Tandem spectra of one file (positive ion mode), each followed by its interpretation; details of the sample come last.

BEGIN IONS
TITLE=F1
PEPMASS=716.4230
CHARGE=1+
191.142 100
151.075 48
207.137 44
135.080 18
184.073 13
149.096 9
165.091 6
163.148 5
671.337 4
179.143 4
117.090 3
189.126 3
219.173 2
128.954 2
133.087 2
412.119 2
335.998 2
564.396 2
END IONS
Best ion formula, uncertain: C42H58N3O7+. Estimated probability 0.67. It comes off at 1673 s.
Structure candidates for C42H57N3O7 [M+H]+, most likely first: Cc1cc(C(C)(C)C)c(O)c(C)c1Cn1c(=O)n(Cc2c(C)cc(C(C)(C)C)c(O)c2C)c(=O)n(Cc2c(C)c(O)c(C(C)(C)C)c(O)c2C)c1=O (in silico): 0.16 | none of these: 0.84
Assigned peaks: 207.137: C13H19O2+ | 191.142: C13H19O+ | 184.073: C9H12O4+• | 165.091: C10H13O2+ | 163.148: C12H19+ | 151.075: C9H11O2+ | 149.096: C10H13O+ | 135.080: C9H11O+

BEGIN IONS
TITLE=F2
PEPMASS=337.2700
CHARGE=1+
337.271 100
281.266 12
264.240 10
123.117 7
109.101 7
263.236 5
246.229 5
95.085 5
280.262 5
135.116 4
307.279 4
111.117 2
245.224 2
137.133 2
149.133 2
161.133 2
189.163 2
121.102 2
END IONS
Best ion formula, uncertain: C19H38NaO3+. Another ion of the same compound would help confirm this. It comes off at 1689 s.

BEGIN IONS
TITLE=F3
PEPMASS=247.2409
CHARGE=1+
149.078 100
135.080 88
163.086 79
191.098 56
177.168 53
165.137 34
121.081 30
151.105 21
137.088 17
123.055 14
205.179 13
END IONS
Composition C18H31+; not identified further. A better scan would help confirm this. Much of the strong signal is not assigned to this ion. It comes off at 1698 s.

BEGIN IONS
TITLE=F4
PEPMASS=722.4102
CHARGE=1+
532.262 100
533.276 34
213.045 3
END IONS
Best ion formula, uncertain: C42H57N3NaO6+. A better scan would help confirm this. It comes off at 1757 s.

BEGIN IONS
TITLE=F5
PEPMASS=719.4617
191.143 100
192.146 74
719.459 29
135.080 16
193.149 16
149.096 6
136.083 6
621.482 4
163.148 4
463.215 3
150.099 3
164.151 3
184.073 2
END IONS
[M+NH4]+ of C42H57N3O6; best candidate, uncertain: Antioxidant TH-1790, Cc1cc(C(C)(C)C)c(O)c(C)c1Cn1c(=O)n(Cc2c(C)cc(C(C)(C)C)c(O)c2C)c(=O)n(Cc2c(C)cc(C(C)(C)C)c(O)c2C)c1=O. The selected precursor is its M+2 isotope peak. Estimated probability 0.54. It comes off at 1758 s.

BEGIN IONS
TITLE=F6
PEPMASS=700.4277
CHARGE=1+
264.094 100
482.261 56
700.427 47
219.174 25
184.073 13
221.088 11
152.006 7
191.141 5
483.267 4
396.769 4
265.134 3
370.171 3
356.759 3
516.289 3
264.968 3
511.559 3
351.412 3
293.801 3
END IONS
Best ion formula, uncertain: C42H58N3O6+. Another ion of the same compound would help confirm this. It comes off at 1759 s.

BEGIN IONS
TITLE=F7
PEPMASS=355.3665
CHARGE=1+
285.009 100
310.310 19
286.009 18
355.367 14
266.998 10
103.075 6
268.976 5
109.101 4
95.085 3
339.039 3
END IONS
Likely siloxane background ion. Estimated probability 0.95. It comes off at 1763 s.

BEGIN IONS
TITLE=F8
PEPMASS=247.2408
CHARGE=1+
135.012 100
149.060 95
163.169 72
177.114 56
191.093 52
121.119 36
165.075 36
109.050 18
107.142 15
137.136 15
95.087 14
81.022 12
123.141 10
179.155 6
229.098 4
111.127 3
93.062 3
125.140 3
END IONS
Composition C18H31+; not identified further. A better scan would help confirm this. Much of the strong signal is not assigned to this ion. It comes off at 1765 s.

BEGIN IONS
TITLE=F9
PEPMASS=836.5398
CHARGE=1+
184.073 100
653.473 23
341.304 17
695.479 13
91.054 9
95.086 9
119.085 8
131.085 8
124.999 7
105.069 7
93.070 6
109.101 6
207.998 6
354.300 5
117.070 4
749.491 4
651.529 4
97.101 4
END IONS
Likely the lipid PS 40:6 (C46H78NO10P, [M+H]+). Estimated probability 0.90. It comes off at 1773 s.
Assigned peaks: 695.479: C43H68O5P+ | 354.300: C21H40NO3+ | 341.304: C21H41O3+ | 184.073: C5H15NO4P+ | 131.085: C10H11+ | 124.999: C2H6O4P+ | 119.085: C9H11+ | 117.070: C9H9+ | 109.101: C8H13+ | 105.069: C8H9+ | 95.086: C7H11+ | 93.070: C7H9+ | 91.054: C7H7+

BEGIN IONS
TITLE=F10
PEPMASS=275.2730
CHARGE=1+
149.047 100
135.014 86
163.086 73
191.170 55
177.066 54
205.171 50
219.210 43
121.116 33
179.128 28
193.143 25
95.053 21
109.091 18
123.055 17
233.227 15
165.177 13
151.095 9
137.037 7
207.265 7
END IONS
Composition C20H35+; not identified further. A better scan would help confirm this. Much of the strong signal is not assigned to this ion. It comes off at 1777 s.

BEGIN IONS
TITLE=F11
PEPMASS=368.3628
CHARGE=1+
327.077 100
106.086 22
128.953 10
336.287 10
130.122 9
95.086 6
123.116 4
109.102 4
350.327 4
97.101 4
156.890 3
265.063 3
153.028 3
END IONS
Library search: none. No confident formula. Small ions: 106.086 C4H12NO2+, 95.086 C7H11+. It comes off at 1779 s.

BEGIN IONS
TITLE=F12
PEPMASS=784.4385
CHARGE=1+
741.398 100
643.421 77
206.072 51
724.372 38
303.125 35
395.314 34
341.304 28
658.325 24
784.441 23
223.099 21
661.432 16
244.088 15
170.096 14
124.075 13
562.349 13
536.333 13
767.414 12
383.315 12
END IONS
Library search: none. No confident formula. Neutral losses: NH3 to 767.414, C2H8NO4P to 643.421. Small ions: 170.096 C12H12N+, 124.075 C7H10NO+. It comes off at 1791 s.

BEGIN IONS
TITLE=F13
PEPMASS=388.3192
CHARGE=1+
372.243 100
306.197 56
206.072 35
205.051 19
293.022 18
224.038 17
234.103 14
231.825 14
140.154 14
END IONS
Best ion formula, uncertain: C25H42NO2+. A better scan would help confirm this. It comes off at 1803 s.

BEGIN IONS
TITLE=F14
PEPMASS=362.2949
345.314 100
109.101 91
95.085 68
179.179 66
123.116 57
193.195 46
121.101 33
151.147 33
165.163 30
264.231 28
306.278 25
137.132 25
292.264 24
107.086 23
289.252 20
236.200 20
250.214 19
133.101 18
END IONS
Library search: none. No confident formula. Small ions: 151.147 C11H19+, 137.132 C10H17+, 133.101 C10H13+, 123.116 C9H15+, 121.101 C9H13+, 109.101 C8H13+, 107.086 C8H11+, 95.085 C7H11+. It comes off at 1815 s.

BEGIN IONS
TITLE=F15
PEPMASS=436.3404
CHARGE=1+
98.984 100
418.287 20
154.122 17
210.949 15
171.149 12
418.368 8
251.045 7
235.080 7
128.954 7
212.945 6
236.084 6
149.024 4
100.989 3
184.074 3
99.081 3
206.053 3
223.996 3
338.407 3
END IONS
Best ion formula, uncertain: C26H46NO4+. A better scan would help confirm this. Much of the strong signal is not assigned to this ion. It comes off at 1817 s.

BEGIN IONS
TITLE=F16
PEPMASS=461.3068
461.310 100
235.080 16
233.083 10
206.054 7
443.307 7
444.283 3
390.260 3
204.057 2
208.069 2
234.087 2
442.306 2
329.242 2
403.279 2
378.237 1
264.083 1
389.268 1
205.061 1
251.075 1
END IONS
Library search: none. Tentative formulas, best first: C23H42N4NaO4+ (88% of fragment height). Neutral losses: NH3 to 444.283. It comes off at 1821 s.

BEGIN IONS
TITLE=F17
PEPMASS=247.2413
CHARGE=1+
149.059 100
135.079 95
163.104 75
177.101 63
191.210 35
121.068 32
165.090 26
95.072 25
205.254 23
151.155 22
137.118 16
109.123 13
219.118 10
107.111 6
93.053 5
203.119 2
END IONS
Composition C18H31+; not identified further. A better scan would help confirm this. Much of the strong signal is not assigned to this ion. It comes off at 1829 s.

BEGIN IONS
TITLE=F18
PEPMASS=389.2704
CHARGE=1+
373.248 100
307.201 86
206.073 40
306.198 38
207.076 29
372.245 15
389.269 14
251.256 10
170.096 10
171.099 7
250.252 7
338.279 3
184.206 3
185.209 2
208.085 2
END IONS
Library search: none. No confident formula. Neutral losses: NH3 to 372.245. Small ions: 170.096 C12H12N+. It comes off at 1830 s.

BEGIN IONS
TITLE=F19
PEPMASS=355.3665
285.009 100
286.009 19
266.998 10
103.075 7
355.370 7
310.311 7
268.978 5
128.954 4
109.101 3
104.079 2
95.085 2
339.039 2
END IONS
Likely siloxane background ion. Estimated probability 0.95. It comes off at 1845 s.

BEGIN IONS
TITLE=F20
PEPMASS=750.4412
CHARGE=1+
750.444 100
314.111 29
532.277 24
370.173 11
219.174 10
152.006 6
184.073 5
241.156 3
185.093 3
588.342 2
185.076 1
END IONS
C44H61N3NaO6+; most likely C44H61N3O6 as [M+Na]+. No structure assigned. Estimated probability 0.86. It comes off at 1863 s.
Structure candidates for C44H61N3O6 [M+Na]+, most likely first: CC(C)(C)c1cc(Cn2c(=O)n(Cc3cc(C(C)(C)C)c(O)c(C(C)(C)C)c3)c(=O)n(Cc3cc(C(C)(C)C)c(O)c(C(C)(C)C)c3)c2=O)ccc1O: 0.24 | CCCCc1cc(O)ccc1Cn1c(=O)n(Cc2cc(CCCC)c(O)c(CCCC)c2)c(=O)n(Cc2cc(CCCC)c(O)c(CCCC)c2)c1=O: 0.03 | none of these: 0.73
Assigned peaks: 750.444: precursor | 370.173: C18H25N3NaO4+ | 314.111: C14H17N3NaO4+ | 241.156: C15H22NaO+ | 219.174: C15H23O+ | 185.093: C11H14NaO+ | 184.073: C10H11NNaO+ | 152.006: C3H3N3NaO3+

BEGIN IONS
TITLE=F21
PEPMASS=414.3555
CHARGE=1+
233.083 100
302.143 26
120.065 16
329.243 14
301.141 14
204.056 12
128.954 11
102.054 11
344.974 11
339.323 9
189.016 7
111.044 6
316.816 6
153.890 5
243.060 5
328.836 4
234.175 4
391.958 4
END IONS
Best ion formula, uncertain: C24H48NO4+. It comes off at 1867 s.

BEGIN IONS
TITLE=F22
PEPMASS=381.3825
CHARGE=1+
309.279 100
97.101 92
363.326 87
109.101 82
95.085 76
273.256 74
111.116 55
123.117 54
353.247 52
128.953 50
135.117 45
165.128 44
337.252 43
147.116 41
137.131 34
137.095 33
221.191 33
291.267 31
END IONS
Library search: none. No confident formula. Small ions: 165.128 C11H17O+, 147.116 C11H15+, 135.117 C10H15+, 123.117 C9H15+, 111.116 C8H15+, 109.101 C8H13+, 97.101 C7H13+, 95.085 C7H11+. It comes off at 1871 s.

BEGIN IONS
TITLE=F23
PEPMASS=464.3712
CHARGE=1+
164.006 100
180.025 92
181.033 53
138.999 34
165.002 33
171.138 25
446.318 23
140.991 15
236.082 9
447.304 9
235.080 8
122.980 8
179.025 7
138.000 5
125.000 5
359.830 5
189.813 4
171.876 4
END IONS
Best ion formula, uncertain: C28H50NO4+. A better scan would help confirm this. Much of the strong signal is not assigned to this ion. It comes off at 1894 s.

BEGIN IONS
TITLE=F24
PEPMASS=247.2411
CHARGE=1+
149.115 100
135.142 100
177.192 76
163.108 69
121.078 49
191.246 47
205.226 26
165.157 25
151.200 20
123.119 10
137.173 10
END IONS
Composition C18H31+; not identified further. A better scan would help confirm this. Much of the strong signal is not assigned to this ion. It comes off at 1905 s.

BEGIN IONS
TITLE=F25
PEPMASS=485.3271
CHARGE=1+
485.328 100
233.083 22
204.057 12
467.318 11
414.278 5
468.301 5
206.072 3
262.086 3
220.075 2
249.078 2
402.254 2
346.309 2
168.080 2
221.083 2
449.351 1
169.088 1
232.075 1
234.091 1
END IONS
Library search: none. Tentative formulas, best first: C30H46ClN2O+ (100% of fragment height). Neutral losses: NH3 to 468.301, H2O to 467.318. It comes off at 1909 s.

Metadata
Sample origin: Mus musculus
Mass spectrometer: LTQ Orbitrap Velos
Time: 1 days
Material: brain cortex
Extract: MPLEx chloroform/methanol, lipid phase
Treatment: West Nile virus E218A mutant
Strain: C57BL/6J
Method: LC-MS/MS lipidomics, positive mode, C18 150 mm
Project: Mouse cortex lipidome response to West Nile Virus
